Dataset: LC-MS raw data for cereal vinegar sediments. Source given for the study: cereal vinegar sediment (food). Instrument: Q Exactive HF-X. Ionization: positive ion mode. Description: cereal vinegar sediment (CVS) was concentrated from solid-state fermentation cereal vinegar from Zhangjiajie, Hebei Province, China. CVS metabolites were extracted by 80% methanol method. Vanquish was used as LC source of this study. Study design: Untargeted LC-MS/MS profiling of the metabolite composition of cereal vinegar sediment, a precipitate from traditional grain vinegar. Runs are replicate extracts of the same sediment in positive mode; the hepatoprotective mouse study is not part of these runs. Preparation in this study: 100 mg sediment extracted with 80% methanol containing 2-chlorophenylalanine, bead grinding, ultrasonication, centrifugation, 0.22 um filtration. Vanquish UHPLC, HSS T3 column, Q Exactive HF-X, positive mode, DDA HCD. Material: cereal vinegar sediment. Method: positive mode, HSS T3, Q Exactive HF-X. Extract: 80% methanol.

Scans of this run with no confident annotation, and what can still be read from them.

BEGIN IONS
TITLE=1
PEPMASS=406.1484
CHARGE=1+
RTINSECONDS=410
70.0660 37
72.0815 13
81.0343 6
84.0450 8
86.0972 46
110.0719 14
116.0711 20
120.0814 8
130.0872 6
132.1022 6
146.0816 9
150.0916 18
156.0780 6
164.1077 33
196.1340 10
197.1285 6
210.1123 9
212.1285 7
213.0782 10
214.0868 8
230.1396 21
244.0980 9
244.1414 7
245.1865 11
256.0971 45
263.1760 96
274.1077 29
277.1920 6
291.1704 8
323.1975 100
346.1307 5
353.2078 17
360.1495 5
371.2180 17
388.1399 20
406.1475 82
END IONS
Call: Precursor loses H2O to 388.1399, C5H8O4 to 274.1077. Fragments with one fitting formula: 164.1077 C10H14NO+, 146.0816 C6H12NO3+, 132.1022 C6H14NO2+, 130.0872 C6H12NO2+, 120.0814 C8H10N+, 116.0711 C5H10NO2+, 110.0719 C5H8N3+, 86.0972 C5H12N+, 84.0450 C4H6NO+, 81.0343 C5H5O+, 72.0815 C4H10N+, 70.0660 C4H8N+. Commonly read as 86.0972 (leucine or isoleucine immonium), 70.0660 (proline immonium), though other structures fit.

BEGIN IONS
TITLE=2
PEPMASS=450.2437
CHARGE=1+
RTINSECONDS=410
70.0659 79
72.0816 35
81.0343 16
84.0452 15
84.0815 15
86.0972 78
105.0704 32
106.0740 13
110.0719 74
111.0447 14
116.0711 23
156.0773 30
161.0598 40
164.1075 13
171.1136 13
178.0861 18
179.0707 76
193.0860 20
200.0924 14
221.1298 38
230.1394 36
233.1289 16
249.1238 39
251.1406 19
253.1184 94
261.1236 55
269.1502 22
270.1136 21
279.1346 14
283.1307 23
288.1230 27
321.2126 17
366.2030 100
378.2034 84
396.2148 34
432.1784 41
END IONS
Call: Precursor loses 3 H2O to 396.2148. Fragments with one fitting formula: 171.1136 C8H15N2O2+, 164.1075 C10H14NO+, 156.0773 C6H10N3O2+, 116.0711 C5H10NO2+, 111.0447 C6H7O2+, 110.0719 C5H8N3+, 105.0704 C8H9+, 86.0972 C5H12N+, 84.0815 C5H10N+, 84.0452 C4H6NO+, 81.0343 C5H5O+, 72.0816 C4H10N+, 70.0659 C4H8N+. Commonly read as 110.0719 (histidine immonium), 86.0972 (leucine or isoleucine immonium), 84.0815 (lysine or pipecolate immonium), though other structures fit.

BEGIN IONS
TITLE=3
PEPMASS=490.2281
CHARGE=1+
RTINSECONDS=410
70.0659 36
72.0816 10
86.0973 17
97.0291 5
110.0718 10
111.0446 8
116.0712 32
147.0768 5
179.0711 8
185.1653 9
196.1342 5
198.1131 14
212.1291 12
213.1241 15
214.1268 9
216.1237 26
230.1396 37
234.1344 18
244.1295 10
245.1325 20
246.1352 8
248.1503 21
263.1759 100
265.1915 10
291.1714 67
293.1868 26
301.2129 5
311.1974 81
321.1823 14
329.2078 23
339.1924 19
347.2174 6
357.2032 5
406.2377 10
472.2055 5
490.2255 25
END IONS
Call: Fragments with one fitting formula: 116.0712 C5H10NO2+, 111.0446 C6H7O2+, 110.0718 C5H8N3+, 86.0973 C5H12N+, 72.0816 C4H10N+, 70.0659 C4H8N+. Commonly read as 86.0973 (leucine or isoleucine immonium), 70.0659 (proline immonium), though other structures fit.

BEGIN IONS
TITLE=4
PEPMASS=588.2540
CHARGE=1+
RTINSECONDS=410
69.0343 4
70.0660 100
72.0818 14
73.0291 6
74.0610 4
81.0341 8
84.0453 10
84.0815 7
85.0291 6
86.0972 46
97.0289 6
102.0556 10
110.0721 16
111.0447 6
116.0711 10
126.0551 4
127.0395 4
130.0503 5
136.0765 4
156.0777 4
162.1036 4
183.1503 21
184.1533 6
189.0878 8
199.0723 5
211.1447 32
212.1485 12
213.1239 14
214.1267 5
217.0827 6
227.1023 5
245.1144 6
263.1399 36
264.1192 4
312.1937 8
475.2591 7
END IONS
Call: Fragments with one fitting formula: 130.0503 C5H8NO3+, 116.0711 C5H10NO2+, 111.0447 C6H7O2+, 110.0721 C5H8N3+, 102.0556 C4H8NO2+, 97.0289 C5H5O2+, 86.0972 C5H12N+, 85.0291 C4H5O2+, 84.0815 C5H10N+, 84.0453 C4H6NO+, 81.0341 C5H5O+, 73.0291 C3H5O2+, 70.0660 C4H8N+. Commonly read as 110.0721 (histidine immonium), 86.0972 (leucine or isoleucine immonium), 70.0660 (proline immonium), though other structures fit.

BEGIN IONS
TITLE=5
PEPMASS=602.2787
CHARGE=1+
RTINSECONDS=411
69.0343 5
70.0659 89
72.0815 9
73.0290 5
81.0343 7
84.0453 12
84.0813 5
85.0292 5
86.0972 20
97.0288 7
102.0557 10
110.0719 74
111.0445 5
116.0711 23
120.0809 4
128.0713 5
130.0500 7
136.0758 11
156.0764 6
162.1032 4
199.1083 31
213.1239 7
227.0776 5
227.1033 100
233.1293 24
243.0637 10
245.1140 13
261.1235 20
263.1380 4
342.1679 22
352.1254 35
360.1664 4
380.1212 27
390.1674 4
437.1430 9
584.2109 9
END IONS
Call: Fragments with one fitting formula: 130.0500 C5H8NO3+, 116.0711 C5H10NO2+, 110.0719 C5H8N3+, 102.0557 C4H8NO2+, 97.0288 C5H5O2+, 86.0972 C5H12N+, 84.0813 C5H10N+, 84.0453 C4H6NO+, 81.0343 C5H5O+, 73.0290 C3H5O2+, 72.0815 C4H10N+, 70.0659 C4H8N+. Commonly read as 110.0719 (histidine immonium), 86.0972 (leucine or isoleucine immonium), 70.0659 (proline immonium), though other structures fit.

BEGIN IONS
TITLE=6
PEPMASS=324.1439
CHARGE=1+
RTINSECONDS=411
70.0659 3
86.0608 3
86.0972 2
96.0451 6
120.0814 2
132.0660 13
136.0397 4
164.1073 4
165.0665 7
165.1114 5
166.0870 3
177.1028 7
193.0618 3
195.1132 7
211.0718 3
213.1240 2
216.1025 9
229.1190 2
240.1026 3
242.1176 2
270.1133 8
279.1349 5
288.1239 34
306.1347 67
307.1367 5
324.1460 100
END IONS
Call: Ion C16H22NO6+, likely [M+H]+ of C16H21NO6; structure open.
Peak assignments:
  324.1460 = C16H22NO6+ (precursor)
  306.1347 = C16H20NO5+ (loss of H2O)
  288.1239 = C16H18NO4+ (loss of 2 H2O)
  270.1133 = C16H16NO3+ (loss of 3 H2O)
  216.1025 = C13H14NO2+
  164.1073 = C10H14NO+
  136.0397 = C7H6NO2+
  132.0660 = C5H10NO3+
  96.0451 = C5H6NO+
  86.0608 = C4H8NO+
  70.0659 = C4H8N+

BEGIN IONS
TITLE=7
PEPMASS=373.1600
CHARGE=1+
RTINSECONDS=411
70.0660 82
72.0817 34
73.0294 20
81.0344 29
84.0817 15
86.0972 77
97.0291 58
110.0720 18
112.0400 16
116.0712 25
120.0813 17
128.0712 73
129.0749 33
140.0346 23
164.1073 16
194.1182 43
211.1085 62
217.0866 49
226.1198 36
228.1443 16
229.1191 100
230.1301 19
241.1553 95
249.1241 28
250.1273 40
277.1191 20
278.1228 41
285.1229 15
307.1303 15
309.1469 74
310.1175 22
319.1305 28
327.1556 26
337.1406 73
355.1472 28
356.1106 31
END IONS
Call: Tentative composition C16H25N2O8+.
Peak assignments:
  337.1406 = C16H21N2O6+ (loss of 2 H2O)
  327.1556 = C15H23N2O6+ (loss of CH2O2)
  319.1305 = C16H19N2O5+ (loss of 3 H2O)
  310.1175 = C14H18N2O6+•
  309.1469 = C15H21N2O5+ (loss of CH2O2 + H2O)
  307.1303 = C15H19N2O5+ (loss of CH6O3)
  285.1229 = C13H19NO6+•
  277.1191 = C14H17N2O4+ (loss of C2H8O4)
  249.1241 = C13H17N2O3+
  241.1553 = C12H21N2O3+
  229.1191 = C10H17N2O4+
  217.0866 = C13H13O3+
  211.1085 = C10H15N2O3+
  194.1182 = C11H16NO2+
  164.1073 = C10H14NO+
  140.0346 = C6H6NO3+
  128.0712 = C6H10NO2+
  120.0813 = C8H10N+
  116.0712 = C5H10NO2+
  112.0400 = C5H6NO2+
  97.0291 = C5H5O2+
  86.0972 = C5H12N+
  84.0817 = C5H10N+
  81.0344 = C5H5O+
  73.0294 = C3H5O2+
  72.0817 = C4H10N+
  70.0660 = C4H8N+

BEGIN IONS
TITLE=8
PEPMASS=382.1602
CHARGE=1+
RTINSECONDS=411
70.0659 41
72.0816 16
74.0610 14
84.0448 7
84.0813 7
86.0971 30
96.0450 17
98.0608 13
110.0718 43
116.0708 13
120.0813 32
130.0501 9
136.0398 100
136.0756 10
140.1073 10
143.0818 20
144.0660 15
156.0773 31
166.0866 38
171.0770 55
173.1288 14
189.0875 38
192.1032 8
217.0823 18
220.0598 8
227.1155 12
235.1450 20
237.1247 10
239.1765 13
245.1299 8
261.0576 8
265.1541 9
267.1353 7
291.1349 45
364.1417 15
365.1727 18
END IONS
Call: Tentative composition C17H24N3O7+.
Peak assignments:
  291.1349 = C15H19N2O4+ (loss of C2H5NO3)
  267.1353 = C13H19N2O4+
  245.1299 = C14H17N2O2+
  237.1247 = C12H17N2O3+
  235.1450 = C13H19N2O2+
  227.1155 = C11H17NO4+•
  217.0823 = C8H13N2O5+
  192.1032 = C11H14NO2+
  189.0875 = C7H13N2O4+
  173.1288 = C8H17N2O2+
  171.0770 = C7H11N2O3+
  166.0866 = C9H12NO2+
  156.0773 = C6H10N3O2+
  144.0660 = C6H10NO3+
  143.0818 = C6H11N2O2+
  140.1073 = C8H14NO+
  136.0756 = C8H10NO+
  136.0398 = C7H6NO2+
  130.0501 = C5H8NO3+
  120.0813 = C8H10N+
  116.0708 = C5H10NO2+
  110.0718 = C5H8N3+
  98.0608 = C5H8NO+
  96.0450 = C5H6NO+
  86.0971 = C5H12N+
  84.0813 = C5H10N+
  84.0448 = C4H6NO+
  74.0610 = C3H8NO+
  72.0816 = C4H10N+
  70.0659 = C4H8N+

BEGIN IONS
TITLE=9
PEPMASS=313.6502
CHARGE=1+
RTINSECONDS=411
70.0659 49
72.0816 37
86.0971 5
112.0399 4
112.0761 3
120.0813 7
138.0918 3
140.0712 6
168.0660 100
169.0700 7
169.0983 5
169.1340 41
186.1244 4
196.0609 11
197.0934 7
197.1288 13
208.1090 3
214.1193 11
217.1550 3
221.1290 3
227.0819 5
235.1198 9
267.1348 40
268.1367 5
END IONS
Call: Fragments with one fitting formula: 72.0816 C4H10N+, 70.0659 C4H8N+. Commonly read as 70.0659 (proline immonium), though other structures fit.

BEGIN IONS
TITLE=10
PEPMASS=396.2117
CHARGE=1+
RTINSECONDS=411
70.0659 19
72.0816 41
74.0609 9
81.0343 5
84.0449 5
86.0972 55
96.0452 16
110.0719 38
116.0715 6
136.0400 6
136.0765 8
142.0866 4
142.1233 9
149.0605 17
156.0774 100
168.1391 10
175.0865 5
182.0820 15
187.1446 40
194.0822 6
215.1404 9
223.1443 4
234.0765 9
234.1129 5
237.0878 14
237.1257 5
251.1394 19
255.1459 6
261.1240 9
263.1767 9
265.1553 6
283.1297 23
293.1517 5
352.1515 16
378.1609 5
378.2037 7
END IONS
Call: Fragments with one fitting formula: 168.1391 C10H18NO+, 156.0774 C6H10N3O2+, 142.1233 C8H16NO+, 136.0765 C8H10NO+, 116.0715 C5H10NO2+, 110.0719 C5H8N3+, 96.0452 C5H6NO+, 86.0972 C5H12N+, 81.0343 C5H5O+, 74.0609 C3H8NO+, 72.0816 C4H10N+, 70.0659 C4H8N+. Commonly read as 110.0719 (histidine immonium), 86.0972 (leucine or isoleucine immonium), 70.0659 (proline immonium), though other structures fit. Tentative formulas, best first: C19H30N3O6+, score 0.33.

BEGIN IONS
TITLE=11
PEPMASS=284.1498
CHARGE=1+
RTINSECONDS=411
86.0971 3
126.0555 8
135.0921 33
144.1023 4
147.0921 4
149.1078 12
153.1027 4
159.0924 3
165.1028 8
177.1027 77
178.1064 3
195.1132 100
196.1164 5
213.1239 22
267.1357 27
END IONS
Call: Tentative composition C14H22NO5+. This scan alone may not settle the call. Some main peaks are unassigned, so the spectrum may be mixed.

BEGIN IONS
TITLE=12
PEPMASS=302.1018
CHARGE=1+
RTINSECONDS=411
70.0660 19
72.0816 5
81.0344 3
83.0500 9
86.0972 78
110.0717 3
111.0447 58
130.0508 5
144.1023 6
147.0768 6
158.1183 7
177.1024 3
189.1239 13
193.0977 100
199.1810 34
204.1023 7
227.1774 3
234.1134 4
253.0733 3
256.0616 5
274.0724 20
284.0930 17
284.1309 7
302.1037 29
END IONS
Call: Tentative composition C16H16NO5+. This scan alone may not settle the call.

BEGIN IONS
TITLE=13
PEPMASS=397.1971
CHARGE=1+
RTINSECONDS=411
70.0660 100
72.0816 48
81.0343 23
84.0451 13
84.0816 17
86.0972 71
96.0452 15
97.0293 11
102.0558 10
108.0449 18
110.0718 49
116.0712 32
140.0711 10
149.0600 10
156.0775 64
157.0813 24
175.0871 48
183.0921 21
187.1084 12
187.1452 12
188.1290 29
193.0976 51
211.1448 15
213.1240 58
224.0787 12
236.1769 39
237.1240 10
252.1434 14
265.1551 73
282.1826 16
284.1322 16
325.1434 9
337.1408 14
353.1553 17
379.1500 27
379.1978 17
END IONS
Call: Precursor loses C5H8O4 to 265.1551. Fragments with one fitting formula: 156.0775 C6H10N3O2+, 140.0711 C7H10NO2+, 116.0712 C5H10NO2+, 110.0718 C5H8N3+, 108.0449 C6H6NO+, 102.0558 C4H8NO2+, 97.0293 C5H5O2+, 96.0452 C5H6NO+, 86.0972 C5H12N+, 84.0816 C5H10N+, 84.0451 C4H6NO+, 81.0343 C5H5O+, 72.0816 C4H10N+, 70.0660 C4H8N+. Commonly read as 110.0718 (histidine immonium), 86.0972 (leucine or isoleucine immonium), 84.0816 (lysine or pipecolate immonium), though other structures fit.

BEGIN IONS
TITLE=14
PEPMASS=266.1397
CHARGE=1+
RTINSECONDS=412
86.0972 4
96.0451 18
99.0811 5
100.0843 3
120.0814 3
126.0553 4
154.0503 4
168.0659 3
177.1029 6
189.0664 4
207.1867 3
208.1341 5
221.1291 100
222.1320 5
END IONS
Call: Tentative composition C14H20NO4+. This scan alone may not settle the call. Some main peaks are unassigned, so the spectrum may be mixed.

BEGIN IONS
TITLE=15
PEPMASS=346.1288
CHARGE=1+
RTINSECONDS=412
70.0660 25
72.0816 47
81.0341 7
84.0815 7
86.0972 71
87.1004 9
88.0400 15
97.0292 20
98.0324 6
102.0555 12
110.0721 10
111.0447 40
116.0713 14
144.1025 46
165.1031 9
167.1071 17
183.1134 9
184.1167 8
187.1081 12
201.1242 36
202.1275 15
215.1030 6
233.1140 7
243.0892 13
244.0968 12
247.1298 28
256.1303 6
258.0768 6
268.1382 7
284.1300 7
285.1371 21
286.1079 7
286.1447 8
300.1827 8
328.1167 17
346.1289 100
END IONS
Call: Tentative composition C18H20NO6+. Another ion of the same compound would help confirm this.
Peak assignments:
  346.1289 = C18H20NO6+ (precursor)
  286.1079 = C16H16NO4+ (loss of C2H4O2)
  285.1371 = C17H19NO3+•
  284.1300 = C17H18NO3+ (loss of CH2O3)
  258.0768 = C14H12NO4+ (loss of C4H8O2)
  243.0892 = C14H13NO3+•
  167.1071 = C10H15O2+
  144.1025 = C7H14NO2+
  116.0713 = C5H10NO2+
  111.0447 = C6H7O2+
  102.0555 = C4H8NO2+
  97.0292 = C5H5O2+
  88.0400 = C3H6NO2+
  86.0972 = C5H12N+
  84.0815 = C5H10N+
  81.0341 = C5H5O+
  72.0816 = C4H10N+
  70.0660 = C4H8N+
